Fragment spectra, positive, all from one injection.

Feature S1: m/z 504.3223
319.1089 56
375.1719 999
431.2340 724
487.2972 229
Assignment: Best ion formula, uncertain: C29H47NO4P+. RT 322 s.
Peak formulas, by exact mass: 487.2972 C29H44O4P+ (NH3 lost); 431.2340 C25H36O4P+ (C4H11N lost); 375.1719 C21H28O4P+; 319.1089 C17H20O4P+
Chance of each structure for C29H43O4P [M+NH4]+: CC(C)(C)c1cc2c(c(C(C)(C)C)c1)OP(=O)(O)Oc1c(cc(C(C)(C)C)cc1C(C)(C)C)C2, p=47%; none of these, p=53%

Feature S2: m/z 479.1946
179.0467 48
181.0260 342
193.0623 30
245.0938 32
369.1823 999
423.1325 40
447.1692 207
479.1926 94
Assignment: Mass differences fit CH4O to 447.1692. Tentative formulas, best first: C21H37O8P2+ (score 0.36, explains 100%). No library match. RT 318 s.

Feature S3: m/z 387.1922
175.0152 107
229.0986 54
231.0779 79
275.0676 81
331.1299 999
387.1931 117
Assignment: Mass differences fit C4H8 to 331.1299. Tentative formulas, best first: C19H32O6P+ (score 0.48, explains 95%). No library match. RT 299 s.

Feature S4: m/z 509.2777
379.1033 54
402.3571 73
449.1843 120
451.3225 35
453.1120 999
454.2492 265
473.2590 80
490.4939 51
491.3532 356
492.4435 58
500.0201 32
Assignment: Best ion formula, uncertain: C29H43NaO4P+. Another ion of the same compound would help confirm this. RT 371 s.

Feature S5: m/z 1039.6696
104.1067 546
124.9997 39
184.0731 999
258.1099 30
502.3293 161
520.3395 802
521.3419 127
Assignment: Best ion formula, uncertain: C52H101N2O14P2+. Class: Glycerophospholipids. RT 410 s.
Peak formulas, by exact mass: 184.0731 C5H15NO4P+; 104.1067 C5H14NO+

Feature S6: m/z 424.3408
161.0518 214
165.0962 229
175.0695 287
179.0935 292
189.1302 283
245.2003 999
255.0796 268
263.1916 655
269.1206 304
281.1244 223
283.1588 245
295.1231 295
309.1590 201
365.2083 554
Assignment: Best ion formula, uncertain: C25H46NO4+. RT 395 s.

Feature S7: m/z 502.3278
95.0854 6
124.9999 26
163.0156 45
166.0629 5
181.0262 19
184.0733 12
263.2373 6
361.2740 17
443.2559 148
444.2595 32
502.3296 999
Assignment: Best ion formula, uncertain: C26H49NO6P+. RT 411 s.
Peak formulas, by exact mass: 502.3296 precursor; 443.2559 C23H40O6P+ (C3H9N lost); 361.2740 C23H37O3+; 184.0733 C5H15NO4P+; 181.0262 C5H10O5P+; 163.0156 C5H8O4P+; 124.9999 C2H6O4P+

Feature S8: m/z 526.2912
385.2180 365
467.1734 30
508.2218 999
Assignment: Best ion formula, uncertain: C27H45NO7P+. This scan alone may not settle the call. Much of the strong signal is not assigned to this ion. RT 400 s.

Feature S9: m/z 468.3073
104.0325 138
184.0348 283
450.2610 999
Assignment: Best ion formula, uncertain: C22H47NO7P+. This scan alone may not settle the call. Much of the strong signal is not assigned to this ion. RT 380 s.

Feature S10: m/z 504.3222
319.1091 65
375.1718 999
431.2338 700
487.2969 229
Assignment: Best ion formula, uncertain: C29H47NO4P+. RT 356 s.
Peak formulas, by exact mass: 487.2969 C29H44O4P+ (NH3 lost); 431.2338 C25H36O4P+ (C4H11N lost); 375.1718 C21H28O4P+; 319.1091 C17H20O4P+
Chance of each structure for C29H43O4P [M+NH4]+: CC(C)(C)c1cc2c(c(C(C)(C)C)c1)OP(=O)(O)Oc1c(cc(C(C)(C)C)cc1C(C)(C)C)C2, p=47%; none of these, p=53%

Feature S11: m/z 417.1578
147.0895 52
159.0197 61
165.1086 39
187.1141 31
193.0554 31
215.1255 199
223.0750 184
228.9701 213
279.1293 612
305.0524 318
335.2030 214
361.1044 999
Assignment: Best ion formula, uncertain: C19H31O6P2+. This scan alone may not settle the call. Much of the strong signal is not assigned to this ion. RT 394 s.

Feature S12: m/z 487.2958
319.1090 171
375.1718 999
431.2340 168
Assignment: [M+H]+ of C29H43O4P; best candidate, uncertain: CC(C)(C)c1cc2c(c(C(C)(C)C)c1)OP(=O)(O)Oc1c(cc(C(C)(C)C)cc1C(C)(C)C)C2. Class: Organic phosphoric acids and derivatives. RT 346 s.
Peak formulas, by exact mass: 431.2340 C25H36O4P+ (C4H8 lost); 375.1718 C21H28O4P+; 319.1090 C17H20O4P+
Chance of each structure for C29H43O4P [M+H]+: CC(C)(C)c1cc2c(c(C(C)(C)C)c1)OP(=O)(O)Oc1c(cc(C(C)(C)C)cc1C(C)(C)C)C2, p=54%; CC(C)(C)c1ccc2c(C(C)(C)C)c1Cc1c(C(C)(C)C)ccc(c1C(C)(C)C)OP(=O)(O)O2, p=4%; COP1(=O)Oc2c(cc(C(C)(C)C)cc2C(C)(C)C)-c2cc(C(C)(C)C)cc(C(C)(C)C)c2O1, p=4%; CC(C)(C)c1cc2c(c(C(C)(C)C)c1)Cc1c(cc(C(C)(C)C)cc1C(C)(C)C)OP(=O)(O)O2, p=4%; none of these, p=34%

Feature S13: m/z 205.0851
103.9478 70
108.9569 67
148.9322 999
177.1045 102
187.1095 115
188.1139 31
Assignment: Best ion formula, uncertain: C12H13O3+. This scan alone may not settle the call. Much of the strong signal is not assigned to this ion. RT 416 s.

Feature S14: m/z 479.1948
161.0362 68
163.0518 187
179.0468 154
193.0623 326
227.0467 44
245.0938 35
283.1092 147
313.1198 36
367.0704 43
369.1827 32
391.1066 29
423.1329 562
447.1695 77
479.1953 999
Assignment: Best ion formula, uncertain: C21H37O8P2+. RT 367 s.
Peak formulas, by exact mass: 479.1953 precursor; 447.1695 C20H33O7P2+ (CH4O lost); 423.1329 C17H29O8P2+ (C4H8 lost); 391.1066 C16H25O7P2+ (C5H12O lost); 369.1827 C19H30O5P+; 367.0704 C13H21O8P2+; 313.1198 C15H22O5P+; 283.1092 C14H20O4P+; 245.0938 C11H18O4P+; 227.0467 C10H12O4P+; 193.0623 C7H14O4P+; 179.0468 C6H12O4P+; 163.0518 C6H12O3P+; 161.0362 C6H10O3P+

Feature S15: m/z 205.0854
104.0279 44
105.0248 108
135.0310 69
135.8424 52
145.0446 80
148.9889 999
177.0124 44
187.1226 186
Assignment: Best ion formula, uncertain: C12H13O3+. This scan alone may not settle the call. Much of the strong signal is not assigned to this ion. RT 384 s.

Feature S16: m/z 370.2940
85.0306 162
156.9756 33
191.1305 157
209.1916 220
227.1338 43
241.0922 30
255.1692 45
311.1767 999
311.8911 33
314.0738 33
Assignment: Best ion formula, uncertain: C21H40NO4+. This scan alone may not settle the call. Much of the strong signal is not assigned to this ion. RT 304 s.

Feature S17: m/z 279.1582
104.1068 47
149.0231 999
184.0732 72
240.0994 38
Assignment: [M+H]+ of C16H22O4; a weak lead is Dibutyl phthalate, CCCCOC(=O)c1ccccc1C(=O)OCCCC or something close to it. Class: Benzene and substituted derivatives. RT 413 s.
Peak formulas, by exact mass: 149.0231 C8H5O3+
Chance of each structure for C16H22O4 [M+H]+: Dibutyl phthalate, CCCCOC(=O)c1ccccc1C(=O)OCCCC, p=51%; Diisobutyl phthalate, CC(C)COC(=O)c1ccccc1C(=O)OCC(C)C, p=7%; MEHP, CCCCC(CC)COC(=O)c1ccccc1C(=O)O, p=5%; none of these, p=37%

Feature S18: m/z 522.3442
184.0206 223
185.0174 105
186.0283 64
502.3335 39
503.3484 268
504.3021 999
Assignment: Best ion formula, uncertain: C26H51NO7P+. What was isolated is the M+2 isotope of that ion. RT 408 s.

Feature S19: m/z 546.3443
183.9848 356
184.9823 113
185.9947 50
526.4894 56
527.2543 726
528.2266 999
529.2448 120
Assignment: Best ion formula, uncertain: C28H51NO7P+. What was isolated is the M+2 isotope of that ion. RT 402 s.

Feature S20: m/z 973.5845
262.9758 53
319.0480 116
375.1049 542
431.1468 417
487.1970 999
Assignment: Best ion formula, uncertain: C58H87O8P2+. This scan alone may not settle the call. RT 355 s.

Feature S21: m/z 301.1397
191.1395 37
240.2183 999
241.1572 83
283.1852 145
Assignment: The ion is C16H22NaO4+. Another ion of the same compound would help confirm this. Much of the strong signal is not assigned to this ion. RT 386 s.

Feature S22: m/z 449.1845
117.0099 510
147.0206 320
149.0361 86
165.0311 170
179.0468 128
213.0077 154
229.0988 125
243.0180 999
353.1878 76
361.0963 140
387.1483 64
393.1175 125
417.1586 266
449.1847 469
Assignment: Best ion formula, uncertain: C20H35O7P2+. RT 372 s.
Peak formulas, by exact mass: 449.1847 precursor; 417.1586 C19H31O6P2+ (CH4O lost); 387.1483 C18H29O5P2+ (C2H6O2 lost); 361.0963 C15H23O6P2+ (C5H12O lost); 353.1878 C19H30O4P+ (CH5O3P lost); 243.0180 C6H13O6P2+; 229.0988 C11H18O3P+; 213.0077 C5H11O5P2+; 179.0468 C6H12O4P+; 165.0311 C5H10O4P+; 149.0361 C5H10O3P+; 147.0206 C5H8O3P+

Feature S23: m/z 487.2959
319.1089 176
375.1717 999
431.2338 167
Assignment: [M+H]+ of C29H43O4P; best candidate, uncertain: CC(C)(C)c1cc2c(c(C(C)(C)C)c1)OP(=O)(O)Oc1c(cc(C(C)(C)C)cc1C(C)(C)C)C2. Class: Organic phosphoric acids and derivatives. RT 325 s.
Peak formulas, by exact mass: 431.2338 C25H36O4P+ (C4H8 lost); 375.1717 C21H28O4P+; 319.1089 C17H20O4P+
Chance of each structure for C29H43O4P [M+H]+: CC(C)(C)c1cc2c(c(C(C)(C)C)c1)OP(=O)(O)Oc1c(cc(C(C)(C)C)cc1C(C)(C)C)C2, p=54%; CC(C)(C)c1ccc2c(C(C)(C)C)c1Cc1c(C(C)(C)C)ccc(c1C(C)(C)C)OP(=O)(O)O2, p=4%; COP1(=O)Oc2c(cc(C(C)(C)C)cc2C(C)(C)C)-c2cc(C(C)(C)C)cc(C(C)(C)C)c2O1, p=4%; CC(C)(C)c1cc2c(c(C(C)(C)C)c1)Cc1c(cc(C(C)(C)C)cc1C(C)(C)C)OP(=O)(O)O2, p=4%; none of these, p=34%

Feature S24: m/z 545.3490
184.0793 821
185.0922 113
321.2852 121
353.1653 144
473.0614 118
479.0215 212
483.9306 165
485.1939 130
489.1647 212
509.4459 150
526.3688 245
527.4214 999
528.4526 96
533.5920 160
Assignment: Best ion formula, uncertain: C31H50N2O4P+. Another ion of the same compound would help confirm this. Much of the strong signal is not assigned to this ion. RT 377 s.

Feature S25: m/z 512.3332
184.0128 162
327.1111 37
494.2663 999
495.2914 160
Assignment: Best ion formula, uncertain: C24H51NO8P+. Much of the strong signal is not assigned to this ion. RT 403 s.

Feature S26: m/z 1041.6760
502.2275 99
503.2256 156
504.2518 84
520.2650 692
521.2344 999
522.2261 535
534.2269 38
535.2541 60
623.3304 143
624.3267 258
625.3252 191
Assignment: Best ion formula, uncertain: C52H101N2O14P2+. What was isolated is the M+2 isotope of that ion. RT 413 s.

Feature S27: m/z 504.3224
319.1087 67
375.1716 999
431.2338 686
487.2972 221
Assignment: Best ion formula, uncertain: C29H47NO4P+. RT 380 s.
Peak formulas, by exact mass: 487.2972 C29H44O4P+ (NH3 lost); 431.2338 C25H36O4P+ (C4H11N lost); 375.1716 C21H28O4P+; 319.1087 C17H20O4P+
Chance of each structure for C29H43O4P [M+NH4]+: CC(C)(C)c1cc2c(c(C(C)(C)C)c1)OP(=O)(O)Oc1c(cc(C(C)(C)C)cc1C(C)(C)C)C2, p=47%; none of these, p=53%

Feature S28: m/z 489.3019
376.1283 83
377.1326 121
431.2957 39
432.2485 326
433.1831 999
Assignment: Best ion formula, uncertain: C29H44O4P+. What was isolated is the M+2 isotope of that ion. RT 343 s.

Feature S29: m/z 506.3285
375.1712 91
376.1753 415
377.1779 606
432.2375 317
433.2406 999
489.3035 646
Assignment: Mass differences fit NH3 to 489.3035. Tentative formulas, best first: C23H49NNaO9+ (score 0.09, explains 49%). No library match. RT 340 s.

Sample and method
Sample origin: Homo sapiens
Instrument: LTQ Velos ETD
Study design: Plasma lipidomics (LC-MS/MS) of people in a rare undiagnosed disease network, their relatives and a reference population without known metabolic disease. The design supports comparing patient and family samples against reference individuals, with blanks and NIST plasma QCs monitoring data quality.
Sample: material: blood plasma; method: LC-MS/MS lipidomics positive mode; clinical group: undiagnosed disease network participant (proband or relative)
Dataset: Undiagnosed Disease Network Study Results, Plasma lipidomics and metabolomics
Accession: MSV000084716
